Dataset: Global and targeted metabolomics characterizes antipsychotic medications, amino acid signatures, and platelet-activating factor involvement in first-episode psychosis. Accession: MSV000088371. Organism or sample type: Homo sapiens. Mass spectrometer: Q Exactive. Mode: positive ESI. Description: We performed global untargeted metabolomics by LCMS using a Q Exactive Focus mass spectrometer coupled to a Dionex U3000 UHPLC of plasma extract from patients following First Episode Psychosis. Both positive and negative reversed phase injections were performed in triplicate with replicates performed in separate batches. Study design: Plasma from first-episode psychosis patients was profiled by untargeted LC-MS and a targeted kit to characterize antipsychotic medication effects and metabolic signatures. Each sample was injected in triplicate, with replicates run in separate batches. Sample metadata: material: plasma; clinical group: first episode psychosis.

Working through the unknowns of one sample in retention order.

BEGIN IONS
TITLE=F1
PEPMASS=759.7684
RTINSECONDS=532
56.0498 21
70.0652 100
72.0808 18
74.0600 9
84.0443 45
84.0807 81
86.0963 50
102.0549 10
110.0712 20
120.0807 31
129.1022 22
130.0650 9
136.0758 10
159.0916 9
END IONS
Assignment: Fragments with one fitting formula: 159.0916 C10H11N2+, 136.0758 C8H10NO+, 130.0650 C9H8N+, 129.1022 C6H13N2O+, 120.0807 C8H10N+, 110.0712 C5H8N3+, 102.0549 C4H8NO2+, 86.0963 C5H12N+, 84.0807 C5H10N+, 84.0443 C4H6NO+, 74.0600 C3H8NO+, 72.0808 C4H10N+, 70.0652 C4H8N+, 56.0498 C3H6N+. Tentative formulas, best first: C50H99N2O2+ (95% of fragment height).

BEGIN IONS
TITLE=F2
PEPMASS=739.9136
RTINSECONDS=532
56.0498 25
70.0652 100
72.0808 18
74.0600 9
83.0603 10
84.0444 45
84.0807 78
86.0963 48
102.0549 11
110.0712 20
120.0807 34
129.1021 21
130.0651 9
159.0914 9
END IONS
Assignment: Fragments with one fitting formula: 159.0914 C10H11N2+, 130.0651 C9H8N+, 129.1021 C6H13N2O+, 120.0807 C8H10N+, 110.0712 C5H8N3+, 102.0549 C4H8NO2+, 86.0963 C5H12N+, 84.0807 C5H10N+, 84.0444 C4H6NO+, 83.0603 C4H7N2+, 74.0600 C3H8NO+, 72.0808 C4H10N+, 70.0652 C4H8N+, 56.0498 C3H6N+.

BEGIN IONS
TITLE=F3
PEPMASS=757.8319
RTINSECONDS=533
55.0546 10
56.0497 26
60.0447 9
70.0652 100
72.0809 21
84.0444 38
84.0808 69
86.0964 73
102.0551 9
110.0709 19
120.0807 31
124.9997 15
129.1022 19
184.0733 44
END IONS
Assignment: Fragments with one fitting formula: 129.1022 C6H13N2O+, 120.0807 C8H10N+, 110.0709 C5H8N3+, 102.0551 C4H8NO2+, 86.0964 C5H12N+, 84.0808 C5H10N+, 84.0444 C4H6NO+, 72.0809 C4H10N+, 70.0652 C4H8N+, 60.0447 C2H6NO+, 56.0497 C3H6N+, 55.0546 C4H7+.
